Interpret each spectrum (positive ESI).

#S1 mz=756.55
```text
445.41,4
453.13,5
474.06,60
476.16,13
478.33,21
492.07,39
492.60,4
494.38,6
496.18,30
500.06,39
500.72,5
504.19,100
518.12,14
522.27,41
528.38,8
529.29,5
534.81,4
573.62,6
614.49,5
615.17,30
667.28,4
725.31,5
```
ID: Best ion formula, uncertain: C42H79NO8P+. A better scan would help confirm this. tR 1238 s.

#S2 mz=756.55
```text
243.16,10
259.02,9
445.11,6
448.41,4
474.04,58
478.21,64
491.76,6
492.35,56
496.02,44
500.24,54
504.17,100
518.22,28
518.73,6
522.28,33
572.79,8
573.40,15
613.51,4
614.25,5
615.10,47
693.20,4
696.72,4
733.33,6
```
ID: Best ion formula, uncertain: C42H79NO8P+. A better scan would help confirm this. tR 1240 s.

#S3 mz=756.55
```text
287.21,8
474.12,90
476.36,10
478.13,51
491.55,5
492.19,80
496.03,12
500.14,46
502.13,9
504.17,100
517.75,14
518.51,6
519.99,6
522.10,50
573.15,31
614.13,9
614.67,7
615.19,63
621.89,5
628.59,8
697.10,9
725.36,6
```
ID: Best ion formula, uncertain: C42H79NO8P+. A better scan would help confirm this. tR 1241 s.

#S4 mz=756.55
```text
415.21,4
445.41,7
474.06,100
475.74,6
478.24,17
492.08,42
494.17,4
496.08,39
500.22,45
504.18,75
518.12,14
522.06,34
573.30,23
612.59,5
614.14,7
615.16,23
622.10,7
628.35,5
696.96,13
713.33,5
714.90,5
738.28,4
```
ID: Best ion formula, uncertain: C42H79NO8P+. A better scan would help confirm this. tR 1242 s.

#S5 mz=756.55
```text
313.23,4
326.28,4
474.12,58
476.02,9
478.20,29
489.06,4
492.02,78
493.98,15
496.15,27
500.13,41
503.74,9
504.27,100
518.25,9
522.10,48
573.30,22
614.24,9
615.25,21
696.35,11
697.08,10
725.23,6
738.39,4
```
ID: Best ion formula, uncertain: C42H79NO8P+. A better scan would help confirm this. tR 1244 s.

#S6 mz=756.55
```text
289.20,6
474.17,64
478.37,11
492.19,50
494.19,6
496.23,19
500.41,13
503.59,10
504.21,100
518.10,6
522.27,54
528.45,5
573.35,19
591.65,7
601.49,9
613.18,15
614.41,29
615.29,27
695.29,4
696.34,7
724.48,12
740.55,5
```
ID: Best ion formula, uncertain: C42H79NO8P+. A better scan would help confirm this. tR 1245 s.

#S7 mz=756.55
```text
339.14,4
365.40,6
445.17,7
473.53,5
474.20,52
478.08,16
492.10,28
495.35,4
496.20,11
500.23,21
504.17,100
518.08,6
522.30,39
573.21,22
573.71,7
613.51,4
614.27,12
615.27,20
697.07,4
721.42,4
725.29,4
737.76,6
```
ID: Best ion formula, uncertain: C42H79NO8P+. tR 1246 s.

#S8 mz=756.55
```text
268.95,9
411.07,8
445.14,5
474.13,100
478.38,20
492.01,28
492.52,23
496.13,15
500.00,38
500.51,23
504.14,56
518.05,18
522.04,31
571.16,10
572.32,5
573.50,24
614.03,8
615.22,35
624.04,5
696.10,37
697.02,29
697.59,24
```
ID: Best ion formula, uncertain: C42H79NO8P+. tR 1254 s.

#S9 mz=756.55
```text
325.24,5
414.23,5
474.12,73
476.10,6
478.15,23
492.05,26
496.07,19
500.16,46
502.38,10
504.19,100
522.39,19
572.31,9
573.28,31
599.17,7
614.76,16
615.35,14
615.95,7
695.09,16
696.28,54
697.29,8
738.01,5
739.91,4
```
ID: Best ion formula, uncertain: C42H79NO8P+. tR 1255 s.

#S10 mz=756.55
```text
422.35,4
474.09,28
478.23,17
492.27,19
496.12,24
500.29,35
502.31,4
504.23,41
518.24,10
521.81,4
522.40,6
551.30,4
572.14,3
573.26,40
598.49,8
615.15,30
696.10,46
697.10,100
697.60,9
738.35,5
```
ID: Best ion formula, uncertain: C42H79NO8P+. tR 1261 s.

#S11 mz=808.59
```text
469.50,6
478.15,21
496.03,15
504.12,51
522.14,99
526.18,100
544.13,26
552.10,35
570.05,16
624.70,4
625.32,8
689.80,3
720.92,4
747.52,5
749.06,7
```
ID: Best ion formula, uncertain: C46H83NO8P+. tR 1322 s.

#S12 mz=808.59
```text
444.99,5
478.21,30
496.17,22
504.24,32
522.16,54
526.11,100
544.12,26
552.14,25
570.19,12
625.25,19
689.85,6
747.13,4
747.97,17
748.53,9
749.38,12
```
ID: Best ion formula, uncertain: C46H83NO8P+. tR 1328 s.

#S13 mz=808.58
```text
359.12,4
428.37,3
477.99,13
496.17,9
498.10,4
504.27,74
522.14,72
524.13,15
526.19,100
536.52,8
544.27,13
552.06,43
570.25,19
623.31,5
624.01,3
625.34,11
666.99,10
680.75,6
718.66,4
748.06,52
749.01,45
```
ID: Best ion formula, uncertain: C46H83NO8P+. tR 1349 s.

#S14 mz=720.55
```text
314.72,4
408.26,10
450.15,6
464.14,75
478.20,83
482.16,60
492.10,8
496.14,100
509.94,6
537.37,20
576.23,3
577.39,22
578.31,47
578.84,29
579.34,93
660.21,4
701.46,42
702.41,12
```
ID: Best ion formula, uncertain: C39H79NO8P+. tR 1364 s.

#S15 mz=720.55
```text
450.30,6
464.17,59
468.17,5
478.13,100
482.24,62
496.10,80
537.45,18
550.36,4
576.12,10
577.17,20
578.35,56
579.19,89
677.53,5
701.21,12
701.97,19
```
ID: Best ion formula, uncertain: C39H79NO8P+. tR 1365 s.

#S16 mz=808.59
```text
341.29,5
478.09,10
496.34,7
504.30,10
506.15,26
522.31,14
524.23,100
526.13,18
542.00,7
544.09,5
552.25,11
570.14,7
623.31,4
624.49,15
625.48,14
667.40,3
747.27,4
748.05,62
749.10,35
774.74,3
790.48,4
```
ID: Best ion formula, uncertain: C46H83NO8P+. tR 1370 s.

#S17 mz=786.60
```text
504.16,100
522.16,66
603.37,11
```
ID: Best ion formula, uncertain: C44H85NO8P+. tR 1488 s.

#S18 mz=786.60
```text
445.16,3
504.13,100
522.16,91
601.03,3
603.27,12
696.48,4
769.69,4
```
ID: Best ion formula, uncertain: C44H85NO8P+. A better scan would help confirm this. tR 1490 s.

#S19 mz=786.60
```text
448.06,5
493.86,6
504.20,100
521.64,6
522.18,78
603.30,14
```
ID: Best ion formula, uncertain: C44H85NO8P+. A better scan would help confirm this. tR 1493 s.

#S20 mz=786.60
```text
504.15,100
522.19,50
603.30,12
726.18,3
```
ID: Best ion formula, uncertain: C44H85NO8P+. tR 1495 s.

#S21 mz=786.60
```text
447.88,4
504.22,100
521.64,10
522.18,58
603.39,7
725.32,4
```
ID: Best ion formula, uncertain: C44H85NO8P+. A better scan would help confirm this. tR 1496 s.

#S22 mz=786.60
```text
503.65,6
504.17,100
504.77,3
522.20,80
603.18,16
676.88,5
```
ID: Best ion formula, uncertain: C44H85NO8P+. tR 1498 s.

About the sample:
Species: Homo sapiens
Preparation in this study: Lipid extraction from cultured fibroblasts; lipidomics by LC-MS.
Treatment: mock infection
Material: fibroblast cells
Dataset: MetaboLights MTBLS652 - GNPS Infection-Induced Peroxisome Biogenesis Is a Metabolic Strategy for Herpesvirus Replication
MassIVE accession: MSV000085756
